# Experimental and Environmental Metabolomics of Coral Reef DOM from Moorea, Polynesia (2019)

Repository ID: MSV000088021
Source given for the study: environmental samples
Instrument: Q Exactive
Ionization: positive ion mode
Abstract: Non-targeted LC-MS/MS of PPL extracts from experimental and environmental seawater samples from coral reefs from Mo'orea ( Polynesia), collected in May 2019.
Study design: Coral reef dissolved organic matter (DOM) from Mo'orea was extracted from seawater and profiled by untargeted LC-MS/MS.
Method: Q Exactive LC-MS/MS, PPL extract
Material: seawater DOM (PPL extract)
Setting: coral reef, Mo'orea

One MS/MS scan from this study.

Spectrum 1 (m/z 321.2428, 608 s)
{"mass": [81.0701, 85.1013, 89.0598, 95.0856, 107.0855, 109.1012, 119.0855, 121.1012, 133.0860, 133.1011, 191.1431, 195.1228, 219.1382, 261.2329, 289.1816, 289.2277, 303.1959, 303.2318], "h": [15, 15, 72, 16, 12, 15, 11, 12, 27, 12, 21, 15, 43, 49, 12, 100, 16, 16], "ann": ["C6H9+", "C6H13+", "", "C7H11+", "C8H11+", "C8H13+", "C9H11+", "C9H13+", "", "C10H13+", "C13H19O+", "", "C14H19O2+", "", "", "", "", "C20H31O2+ loss of H2O"]}
Call: C20H33O3+; most likely C20H32O3 as [M+H]+. No structure assigned.
